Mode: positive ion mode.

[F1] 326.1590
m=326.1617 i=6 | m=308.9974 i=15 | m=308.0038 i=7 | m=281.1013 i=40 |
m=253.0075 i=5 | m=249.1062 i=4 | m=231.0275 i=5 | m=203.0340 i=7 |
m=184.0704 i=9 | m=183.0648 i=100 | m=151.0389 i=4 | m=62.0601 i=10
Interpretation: Likely formula C16H20O6 ([M+NH4]+, ion C16H24NO6+). A better scan would help confirm this. Confidence 0.79. RT = 3.2 min.
Annotated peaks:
  326.1617 C16H24NO6+ (precursor)
  281.1013 C14H17O6+ loss of C2H7N
  183.0648 C9H11O4+
  151.0389 C8H7O3+

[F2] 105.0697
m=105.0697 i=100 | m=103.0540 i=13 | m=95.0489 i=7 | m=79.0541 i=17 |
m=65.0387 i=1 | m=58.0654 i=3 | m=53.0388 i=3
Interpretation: Composition C8H9+; not identified further. RT = 3.2 min

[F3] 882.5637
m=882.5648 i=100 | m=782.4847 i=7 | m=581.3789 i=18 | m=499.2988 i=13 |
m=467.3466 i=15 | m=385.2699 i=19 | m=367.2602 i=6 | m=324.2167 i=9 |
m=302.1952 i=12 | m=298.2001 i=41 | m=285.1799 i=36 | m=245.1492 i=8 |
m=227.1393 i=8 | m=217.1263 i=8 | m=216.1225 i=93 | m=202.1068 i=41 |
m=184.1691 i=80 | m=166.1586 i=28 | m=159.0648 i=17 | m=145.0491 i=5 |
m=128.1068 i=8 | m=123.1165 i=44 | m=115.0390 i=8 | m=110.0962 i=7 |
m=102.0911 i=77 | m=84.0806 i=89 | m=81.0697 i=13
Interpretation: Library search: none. No confident formula. Low-mass fragments fit 166.1586 C11H20N+, 159.0648 C7H11O4+, 145.0491 C6H9O4+, 128.1068 C7H14NO+, 123.1165 C9H15+, 115.0390 C5H7O3+, 110.0962 C7H12N+, 102.0911 C5H12NO+, 84.0806 C5H10N+, 81.0697 C6H9+. RT = 3.1 min

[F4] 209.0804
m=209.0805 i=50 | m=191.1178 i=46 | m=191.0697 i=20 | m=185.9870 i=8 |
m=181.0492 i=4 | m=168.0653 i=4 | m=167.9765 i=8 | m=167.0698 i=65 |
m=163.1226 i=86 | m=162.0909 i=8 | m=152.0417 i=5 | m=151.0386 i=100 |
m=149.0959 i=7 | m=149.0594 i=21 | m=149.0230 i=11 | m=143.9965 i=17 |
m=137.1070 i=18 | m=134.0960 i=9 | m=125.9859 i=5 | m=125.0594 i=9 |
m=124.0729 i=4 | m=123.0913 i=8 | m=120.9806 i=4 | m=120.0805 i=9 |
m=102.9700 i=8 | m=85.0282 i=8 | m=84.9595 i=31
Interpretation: Composition C11H13O4+; not identified further. A better scan would help confirm this. Confidence 0.96. RT = 3.2 min.
Annotated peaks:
  209.0805 C11H13O4+ (precursor)
  191.0697 C11H11O3+ loss of H2O
  181.0492 C9H9O4+ loss of C2H4
  167.0698 C9H11O3+ loss of C2H2O
  151.0386 C8H7O3+ loss of C3H6O
  149.0594 C9H9O2+ loss of C2H4O2
  149.0230 C8H5O3+ loss of C3H8O
  125.0594 C7H9O2+ loss of C4H4O2
  85.0282 C4H5O2+
Possible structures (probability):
  1-(4-hydroxy-3-methoxyphenyl)butane-1,2-dione, CCC(=O)C(=O)c1ccc(O)c(OC)c1 as [M+H]+ 18%
  6-(hydroxymethyl)-4-methoxy-5-(2-oxobutyl)pyran-2-one, CCC(=O)Cc1c(OC)cc(=O)oc1CO as [M+H-H2O]+ 4%
  something else 78%

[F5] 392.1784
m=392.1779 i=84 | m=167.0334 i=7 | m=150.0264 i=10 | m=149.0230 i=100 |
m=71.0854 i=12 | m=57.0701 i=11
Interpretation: Likely formula C17H27N3O6 ([M+Na]+, ion C17H27N3NaO6+). Another ion of the same compound would help confirm this. Confidence 0.84. RT = 3.2 min.
Annotated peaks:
  392.1779 C17H27N3NaO6+ (precursor)
  167.0334 C8H7O4+
  149.0230 C8H5O3+
  71.0854 C5H11+
  57.0701 C4H9+

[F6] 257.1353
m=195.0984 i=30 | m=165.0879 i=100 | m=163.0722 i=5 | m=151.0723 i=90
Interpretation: Ion formula probably C9H17N6O3+. Confidence 0.64. RT = 3.1 min.
Annotated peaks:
  195.0984 C7H11N6O+ loss of C2H6O2
  165.0879 C6H9N6+ loss of C3H8O3
  163.0722 C6H7N6+ loss of C3H10O3
Possible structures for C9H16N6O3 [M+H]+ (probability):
  COCNc1nc(NCC=O)nc(NCOC)n1 11%
  N-[4,6-bis(methoxymethylamino)-1,3,5-triazin-2-yl]acetamide, COCNc1nc(NCOC)nc(NC(C)=O)n1 5%
  something else 84%

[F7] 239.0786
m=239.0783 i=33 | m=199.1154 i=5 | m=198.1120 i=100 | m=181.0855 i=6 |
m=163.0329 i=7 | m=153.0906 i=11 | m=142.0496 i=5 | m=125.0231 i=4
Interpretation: Composition C12H12N2NaO2+; not identified further. Another ion of the same compound would help confirm this. Much of the strong signal is not assigned to this ion. RT = 3.1 min

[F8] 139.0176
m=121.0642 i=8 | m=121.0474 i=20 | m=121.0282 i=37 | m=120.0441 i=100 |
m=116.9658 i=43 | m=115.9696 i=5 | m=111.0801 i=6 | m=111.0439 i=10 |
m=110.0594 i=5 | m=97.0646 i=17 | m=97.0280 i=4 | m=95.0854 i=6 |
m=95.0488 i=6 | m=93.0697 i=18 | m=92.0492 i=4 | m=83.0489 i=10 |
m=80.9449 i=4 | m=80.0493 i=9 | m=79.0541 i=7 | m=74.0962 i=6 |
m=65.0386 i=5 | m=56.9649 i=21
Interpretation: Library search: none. No confident formula. RT = 3.1 min

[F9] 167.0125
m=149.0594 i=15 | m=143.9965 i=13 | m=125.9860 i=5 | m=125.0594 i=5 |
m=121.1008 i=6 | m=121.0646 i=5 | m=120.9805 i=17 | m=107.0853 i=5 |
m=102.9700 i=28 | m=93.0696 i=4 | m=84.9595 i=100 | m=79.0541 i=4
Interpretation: Reads as inorganic or metal-containing ion. Confidence 0.80. RT = 3.2 min

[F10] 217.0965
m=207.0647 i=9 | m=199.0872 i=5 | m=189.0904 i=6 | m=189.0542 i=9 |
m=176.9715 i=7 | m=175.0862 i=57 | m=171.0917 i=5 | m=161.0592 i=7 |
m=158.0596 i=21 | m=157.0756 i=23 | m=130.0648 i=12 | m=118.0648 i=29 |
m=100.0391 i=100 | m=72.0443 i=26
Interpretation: Likely N-Acetyl-beta-oxotryptamine, CC(=O)NCC(=O)c1c[nH]c2ccccc12 (C12H12N2O2, [M+H]+). Class: Indoles and derivatives. Confidence 0.70. RT = 3.1 min.
Annotated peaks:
  175.0862 C10H11N2O+ loss of C2H2O
  171.0917 C11H11N2+ loss of CH2O2
  161.0592 C10H9O2+ loss of C2H4N2
  158.0596 C10H8NO+ loss of C2H5NO
  157.0756 C10H9N2+ loss of C2H4O2
  130.0648 C9H8N+ indolylmethyl (quinolinium)
  118.0648 C8H8N+ loss of C4H5NO2
  100.0391 C4H6NO2+
  72.0443 C3H6NO+
Possible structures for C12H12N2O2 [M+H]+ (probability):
  N-Acetyl-beta-oxotryptamine, CC(=O)NCC(=O)c1c[nH]c2ccccc12 70%
  N-[(1S)-1-(1H-indol-3-yl)-2-oxoethyl]acetamide, CC(=O)NC(C=O)c1c[nH]c2ccccc12 4%
  something else 26%

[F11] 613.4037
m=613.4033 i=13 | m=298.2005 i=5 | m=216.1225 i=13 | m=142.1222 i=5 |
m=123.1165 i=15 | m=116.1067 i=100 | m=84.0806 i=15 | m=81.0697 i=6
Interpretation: Ion formula probably C32H57N2O9+. Confidence 0.78. RT = 3.2 min.
Annotated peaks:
  613.4033 C32H57N2O9+ (precursor)
  298.2005 C16H28NO4+
  216.1225 C10H18NO4+
  142.1222 C8H16NO+
  123.1165 C9H15+
  116.1067 C6H14NO+
  84.0806 C5H10N+
  81.0697 C6H9+

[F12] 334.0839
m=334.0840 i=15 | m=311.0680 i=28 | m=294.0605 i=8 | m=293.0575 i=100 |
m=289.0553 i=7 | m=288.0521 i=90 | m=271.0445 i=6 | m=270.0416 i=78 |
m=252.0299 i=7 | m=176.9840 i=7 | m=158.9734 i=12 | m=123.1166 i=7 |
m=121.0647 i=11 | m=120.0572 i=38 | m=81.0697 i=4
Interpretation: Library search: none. No confident formula. Low-mass fragments fit 123.1166 C9H15+, 121.0647 C8H9O+. RT = 3.1 min

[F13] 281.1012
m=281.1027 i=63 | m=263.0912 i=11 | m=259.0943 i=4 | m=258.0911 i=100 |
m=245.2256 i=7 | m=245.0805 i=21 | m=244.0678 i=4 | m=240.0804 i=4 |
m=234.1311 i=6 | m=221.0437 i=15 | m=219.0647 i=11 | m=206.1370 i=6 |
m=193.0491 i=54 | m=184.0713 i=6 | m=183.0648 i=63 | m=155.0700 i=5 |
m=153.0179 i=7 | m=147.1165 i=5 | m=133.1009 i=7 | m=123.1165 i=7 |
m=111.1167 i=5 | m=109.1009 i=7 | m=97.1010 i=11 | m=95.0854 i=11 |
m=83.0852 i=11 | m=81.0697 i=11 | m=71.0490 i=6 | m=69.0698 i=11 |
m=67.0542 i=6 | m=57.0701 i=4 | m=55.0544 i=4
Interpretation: Likely formula C14H16O6 ([M+H]+, ion C14H17O6+). Confidence 0.75. RT = 3.2 min.
Annotated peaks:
  281.1027 C14H17O6+ (precursor)
  263.0912 C14H15O5+ loss of H2O
  245.0805 C14H13O4+ loss of 2 H2O
  221.0437 C11H9O5+ loss of C3H8O
  219.0647 C12H11O4+ loss of C2H6O2
  193.0491 C10H9O4+ loss of C4H8O2
  183.0648 C9H11O4+ loss of C5H6O2
  155.0700 C8H11O3+
  153.0179 C7H5O4+
  147.1165 C11H15+
  133.1009 C10H13+
  109.1009 C8H13+
  97.1010 C7H13+
  95.0854 C7H11+
  83.0852 C6H11+
  81.0697 C6H9+
  71.0490 C4H7O+
  69.0698 C5H9+
  67.0542 C5H7+
  57.0701 C4H9+
  55.0544 C4H7+

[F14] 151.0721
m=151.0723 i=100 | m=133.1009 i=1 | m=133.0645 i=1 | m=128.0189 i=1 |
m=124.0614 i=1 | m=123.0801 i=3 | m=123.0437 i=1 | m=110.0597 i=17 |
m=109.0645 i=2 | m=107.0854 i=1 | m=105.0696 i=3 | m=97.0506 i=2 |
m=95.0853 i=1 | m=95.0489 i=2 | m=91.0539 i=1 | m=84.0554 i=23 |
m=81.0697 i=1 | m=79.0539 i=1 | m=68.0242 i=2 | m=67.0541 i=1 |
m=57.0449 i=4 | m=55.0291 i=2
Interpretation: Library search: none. No confident formula. Low-mass fragments fit 110.0597 C6H8NO+, 109.0645 C7H9O+, 97.0506 C3H5N4+, 95.0853 C7H11+, 95.0489 C6H7O+, 84.0554 C3H6N3+, 81.0697 C6H9+, 68.0242 C2H2N3+, 67.0541 C5H7+, 57.0449 C2H5N2+. RT = 3.1 min

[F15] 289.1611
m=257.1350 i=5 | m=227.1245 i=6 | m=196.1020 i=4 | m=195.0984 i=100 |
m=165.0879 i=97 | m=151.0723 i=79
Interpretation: [M+H]+ of C10H20N6O4; best candidate, uncertain: COCN(CO)c1nc(N)nc(N(COC)COC)n1. Class: Organooxygen compounds. Confidence 0.50. RT = 3.1 min.
Annotated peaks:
  257.1350 C9H17N6O3+ loss of CH4O
  227.1245 C8H15N6O2+ loss of C2H6O2
  195.0984 C7H11N6O+ loss of C3H10O3
Possible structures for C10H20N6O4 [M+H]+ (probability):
  COCN(CO)c1nc(N)nc(N(COC)COC)n1 50%
  COCNc1nc(NCOC)nc(N(CO)COC)n1 13%
  something else 37%

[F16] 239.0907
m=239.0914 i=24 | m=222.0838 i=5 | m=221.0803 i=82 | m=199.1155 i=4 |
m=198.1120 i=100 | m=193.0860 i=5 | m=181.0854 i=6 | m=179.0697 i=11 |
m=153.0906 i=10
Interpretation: Likely formula C12H14O5 ([M+H]+, ion C12H15O5+). RT = 3.2 min

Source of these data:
Source: Alternaria
MS platform: Q Exactive
Sample: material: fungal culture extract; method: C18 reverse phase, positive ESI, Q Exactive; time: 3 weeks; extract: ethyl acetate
Title: Chemical and Genetic Fungal Diversity
Tags: LCMS, ALTERNARIA
Accession: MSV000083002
